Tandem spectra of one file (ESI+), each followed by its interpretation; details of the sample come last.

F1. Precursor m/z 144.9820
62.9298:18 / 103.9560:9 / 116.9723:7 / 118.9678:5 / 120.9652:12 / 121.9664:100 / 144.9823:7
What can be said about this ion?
Reads as inorganic or metal-containing ion. (p = 0.80). Observed at 9.8 min.

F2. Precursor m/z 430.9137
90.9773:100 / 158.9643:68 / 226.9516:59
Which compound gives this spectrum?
Probably not a sample metabolite as such: salt cluster ion, C6H6O12Na7+. (p = 0.84). Observed at 11.8 min.

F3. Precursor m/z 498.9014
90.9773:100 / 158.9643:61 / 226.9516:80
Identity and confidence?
Probably not a sample metabolite as such: salt cluster ion, C7H3O10F6Na6+. (p = 0.96). Observed at 11.8 min.

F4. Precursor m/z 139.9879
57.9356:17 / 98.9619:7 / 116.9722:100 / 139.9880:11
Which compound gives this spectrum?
Reads as inorganic or metal-containing ion. (p = 0.80). Observed at 11.2 min.

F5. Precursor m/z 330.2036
83.0610:10 = C4H7N2+ / 124.0872:78 = C6H10N3+ / 125.0711:5 = C6H9N2O+ / 148.0871:12 = C8H10N3+ / 165.1137:78 = C8H13N4+ / 166.0977:17 = C8H12N3O+ / 207.1242:100 = C10H15N4O+ / 208.1268:6 / 230.1400:7 = C12H16N5+
What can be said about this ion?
Best ion formula, uncertain: C16H24N7O+. Another ion of the same compound would help confirm this. (p = 0.75). Observed at 11.8 min.

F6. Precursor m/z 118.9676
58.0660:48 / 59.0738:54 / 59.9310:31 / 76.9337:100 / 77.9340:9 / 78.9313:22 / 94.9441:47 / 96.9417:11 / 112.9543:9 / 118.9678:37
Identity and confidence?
Reads as inorganic or metal-containing ion. (p = 0.80). Observed at 11.9 min.

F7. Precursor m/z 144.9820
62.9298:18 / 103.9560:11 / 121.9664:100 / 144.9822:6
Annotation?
Reads as inorganic or metal-containing ion. (p = 0.80). Observed at 11.8 min.

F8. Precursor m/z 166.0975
115.9644:33 / 116.9725:13 / 124.0872:100 = C6H10N3+ (loss of C2H2O) / 125.0712:11 = C6H9N2O+ (loss of C2H3N) / 125.0825:4 / 133.9747:16 / 149.0710:11 = C8H9N2O+ (loss of NH3) / 166.0975:30 = C8H12N3O+ precursor
Annotation?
Likely formula C8H11N3O ([M+H]+, ion C8H12N3O+). A better scan would help confirm this. (p = 0.82). Observed at 11.7 min.
Structure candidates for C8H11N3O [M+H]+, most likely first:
  N-(2,5-dimethylpyrimidin-4-yl)acetamide, CC(=O)Nc1nc(C)ncc1C (in silico): 7%
  N-(4,6-dimethylpyrimidin-2-yl)acetamide, CC(=O)Nc1nc(C)cc(C)n1: 4%
  not listed: 89%

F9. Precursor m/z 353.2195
80.9485:17 / 90.9771:17 / 124.0872:25 = C6H10N3+ / 148.0871:13 = C8H10N3+ / 158.9643:5 / 230.1403:100 = C12H16N5+ / 231.1433:4
Identity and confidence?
Best ion formula, uncertain: C18H25N8+. Another ion of the same compound would help confirm this. (p = 0.69). Observed at 11.8 min.

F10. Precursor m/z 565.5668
116.8992:5 / 281.2950:28 = C18H37N2+ / 282.2791:100 = C18H36NO+ / 283.2815:9 / 299.3058:18 = C18H39N2O+ / 309.3263:32 = C20H41N2+ / 310.3098:86 / 327.3359:26 / 382.4038:7 / 537.0410:6
Which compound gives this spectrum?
[M+H]+ of C36H72N2O2; probably N-[2-(hexadecanoylamino)ethyl]octadecanamide, CCCCCCCCCCCCCCCCCC(=O)NCCNC(=O)CCCCCCCCCCCCCCC or a near isomer. Likely class: Fatty Acyls. (p = 0.73). Observed at 10.1 min.
Structure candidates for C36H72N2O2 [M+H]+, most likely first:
  N-[2-(hexadecanoylamino)ethyl]octadecanamide, CCCCCCCCCCCCCCCCCC(=O)NCCNC(=O)CCCCCCCCCCCCCCC: 73%
  not listed: 27%

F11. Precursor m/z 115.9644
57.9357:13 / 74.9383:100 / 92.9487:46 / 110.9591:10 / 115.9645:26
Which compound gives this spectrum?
Reads as inorganic or metal-containing ion. (p = 0.80). Observed at 11.9 min.

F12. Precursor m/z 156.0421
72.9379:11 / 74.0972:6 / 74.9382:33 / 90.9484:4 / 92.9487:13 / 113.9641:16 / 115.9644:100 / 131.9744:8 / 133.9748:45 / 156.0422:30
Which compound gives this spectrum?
Reads as inorganic or metal-containing ion. (p = 0.80). Observed at 11.9 min.

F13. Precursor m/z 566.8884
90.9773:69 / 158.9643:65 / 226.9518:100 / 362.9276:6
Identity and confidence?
Reads as inorganic or metal-containing ion. (p = 0.80). Observed at 11.8 min.

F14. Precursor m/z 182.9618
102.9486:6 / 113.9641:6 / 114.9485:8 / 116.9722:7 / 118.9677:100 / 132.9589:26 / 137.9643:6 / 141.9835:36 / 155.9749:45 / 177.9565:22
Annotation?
Reads as inorganic or metal-containing ion. (p = 0.80). Observed at 11.9 min.

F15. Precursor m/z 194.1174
58.0659:19 = C3H8N+ / 89.0602:3 / 107.0494:2 = C7H7O+ (loss of C4H9NO) / 124.0872:4 / 135.0442:59 = C8H7O2+ (loss of C3H9N) / 135.0915:4 / 135.1168:3 = C10H15+ (loss of CHNO2) / 152.1181:3 / 194.1173:100 = C11H16NO2+ precursor
What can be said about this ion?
[M]+ of C11H16NO2; best candidate, uncertain: (4-carboxyphenyl)methyl-trimethylazanium, C[N+](C)(C)Cc1ccc(C(=O)O)cc1. (p = 0.55). Observed at 11.8 min.
Structure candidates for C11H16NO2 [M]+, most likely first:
  (4-carboxyphenyl)methyl-trimethylazanium, C[N+](C)(C)Cc1ccc(C(=O)O)cc1: 55%
  (3-carboxyphenyl)methyl-trimethylazanium, C[N+](C)(C)Cc1cccc(C(=O)O)c1: 6%
  not listed: 39%

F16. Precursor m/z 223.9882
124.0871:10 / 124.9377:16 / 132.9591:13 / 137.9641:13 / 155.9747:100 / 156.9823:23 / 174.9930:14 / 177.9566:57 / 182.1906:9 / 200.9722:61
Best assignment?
Reads as inorganic or metal-containing ion. (p = 0.80). Observed at 11.8 min.

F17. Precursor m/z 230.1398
66.0662:3 / 67.0427:4 / 82.8920:3 / 118.9701:4 / 126.8870:4 / 148.0867:20 = C8H10N3+ (loss of C4H6N2) / 189.1136:6 = C10H13N4+ (loss of C2H3N) / 230.1401:100 = C12H16N5+ precursor
What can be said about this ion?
Likely formula C12H15N5 ([M+H]+, ion C12H16N5+). A better scan would help confirm this. (p = 0.87). Observed at 11.7 min.
Structure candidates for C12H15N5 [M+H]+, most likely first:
  Cc1cc(Nc2cc(C)nc(C)n2)nc(C)n1: 29%
  not listed: 71%

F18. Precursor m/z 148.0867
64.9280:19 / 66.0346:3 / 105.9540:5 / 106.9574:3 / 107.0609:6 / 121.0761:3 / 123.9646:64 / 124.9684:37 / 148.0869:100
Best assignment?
Best ion formula, uncertain: C8H10N3+. Much of the strong signal is not assigned to this ion. Observed at 11.8 min.

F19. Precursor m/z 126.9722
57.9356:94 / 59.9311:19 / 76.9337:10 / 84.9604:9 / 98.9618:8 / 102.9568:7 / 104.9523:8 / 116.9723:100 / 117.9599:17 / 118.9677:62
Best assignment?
Reads as inorganic or metal-containing ion. (p = 0.80). Observed at 11.9 min.

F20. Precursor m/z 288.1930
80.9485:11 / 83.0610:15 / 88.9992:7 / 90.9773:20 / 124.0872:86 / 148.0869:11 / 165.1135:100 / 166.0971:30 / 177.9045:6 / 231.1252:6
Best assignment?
Reads as inorganic or metal-containing ion. A better scan would help confirm this. (p = 0.78). Observed at 11.9 min.

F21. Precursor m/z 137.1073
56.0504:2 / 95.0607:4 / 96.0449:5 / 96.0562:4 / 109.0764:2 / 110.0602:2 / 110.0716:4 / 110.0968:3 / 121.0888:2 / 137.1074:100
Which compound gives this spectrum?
Likely formula C8H12N2 ([M+H]+, ion C8H13N2+). Observed at 11.7 min.

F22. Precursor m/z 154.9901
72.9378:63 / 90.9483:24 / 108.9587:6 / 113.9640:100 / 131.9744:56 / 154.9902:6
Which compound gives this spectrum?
Reads as inorganic or metal-containing ion. (p = 0.80). Observed at 11.9 min.

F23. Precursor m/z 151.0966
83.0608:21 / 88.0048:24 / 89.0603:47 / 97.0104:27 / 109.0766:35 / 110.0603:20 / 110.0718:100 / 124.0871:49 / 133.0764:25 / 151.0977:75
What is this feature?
Losses from the precursor: HCN to 124.0871. Low-mass fragments fit 124.0871 C6H10N3+, 110.0718 C5H8N3+, 109.0766 C6H9N2+, 89.0603 C4H9O2+, 83.0608 C4H7N2+. Possible markers: 110.0718 (histidine immonium), 89.0603 (polyethylene glycol unit). No formula scored well. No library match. Observed at 11.7 min.

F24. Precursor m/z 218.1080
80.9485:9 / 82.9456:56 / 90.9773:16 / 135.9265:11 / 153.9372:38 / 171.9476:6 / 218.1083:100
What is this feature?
Reads as inorganic or metal-containing ion. A better scan would help confirm this. (p = 0.78). Observed at 11.9 min.

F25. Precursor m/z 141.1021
58.0661:26 = C3H8N+ (loss of C4H5NO) / 59.0613:34 = C2H7N2+ (loss of C5H6O) / 74.0972:100 = C4H12N+ (loss of C3HNO) / 82.0658:16 = C5H8N+ (loss of C2H5NO) / 98.0717:14 / 99.0819:14 / 99.0922:77 = C5H11N2+ (loss of C2H2O) / 100.1126:20 / 118.9677:19 / 141.1025:92 = C7H13N2O+ precursor
What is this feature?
Likely formula C7H12N2O ([M+H]+, ion C7H13N2O+). (p = 0.89). Observed at 11.8 min.

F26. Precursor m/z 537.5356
250.9912:8 / 281.2949:26 = C18H37N2+ / 282.2789:100 = C18H36NO+ / 283.2817:8 / 299.3064:27 = C18H39N2O+ / 360.6947:8 / 441.1442:9 / 449.5028:10
Best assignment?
[M+H]+ of C34H68N2O2; a weak lead is N-[2-(hexadecanoylamino)ethyl]hexadecanamide, CCCCCCCCCCCCCCCC(=O)NCCNC(=O)CCCCCCCCCCCCCCC or something close to it. (p = 0.67). Observed at 11.7 min.
Structure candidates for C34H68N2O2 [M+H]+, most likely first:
  N-[2-(hexadecanoylamino)ethyl]hexadecanamide, CCCCCCCCCCCCCCCC(=O)NCCNC(=O)CCCCCCCCCCCCCCC: 67%
  not listed: 33%

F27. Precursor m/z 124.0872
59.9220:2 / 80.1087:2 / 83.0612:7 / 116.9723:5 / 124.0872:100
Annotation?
Ion formula C6H10N3+; adduct and structure open. A better scan would help confirm this. Observed at 11.7 min.

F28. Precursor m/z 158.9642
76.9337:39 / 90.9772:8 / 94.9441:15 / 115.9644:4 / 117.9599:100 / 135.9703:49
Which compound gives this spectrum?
Reads as inorganic or metal-containing ion. (p = 0.80). Observed at 11.9 min.

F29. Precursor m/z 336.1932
80.9485:7 / 82.9457:6 / 107.0606:6 = C6H7N2+ / 124.0872:21 = C6H10N3+ / 172.0875:6 = C10H10N3+ / 213.1135:62 = C12H13N4+ / 218.8691:8 / 295.1667:5 = C16H19N6+ (loss of C2H3N) / 308.9000:10 / 336.1934:100 = C18H22N7+ precursor
What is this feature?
Likely formula C18H21N7 ([M+H]+, ion C18H22N7+). A better scan would help confirm this. (p = 0.72). Observed at 11.9 min.

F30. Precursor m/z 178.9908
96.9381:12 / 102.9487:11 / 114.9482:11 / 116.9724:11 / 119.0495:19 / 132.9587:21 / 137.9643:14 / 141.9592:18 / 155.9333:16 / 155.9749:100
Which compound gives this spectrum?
Reads as inorganic or metal-containing ion. (p = 0.80). Observed at 11.9 min.

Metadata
Sample origin: Rattus norvegicus
Mass spectrometer: Q Exactive
Preparation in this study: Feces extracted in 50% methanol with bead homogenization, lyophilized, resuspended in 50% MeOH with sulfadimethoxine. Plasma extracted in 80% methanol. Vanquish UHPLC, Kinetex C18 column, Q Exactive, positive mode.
Strain: Sprague Dawley
Latitude and longitude as deposited: 42.06 N, 87.67 W
Method: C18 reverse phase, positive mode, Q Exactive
Treatment: control diet
Material: feces
Time: time point 4
Sleep: ad libitum
Extract: methanol-water methanol-water (1:1)
Data set: ONR Primary - Stool and Plasma
Keywords: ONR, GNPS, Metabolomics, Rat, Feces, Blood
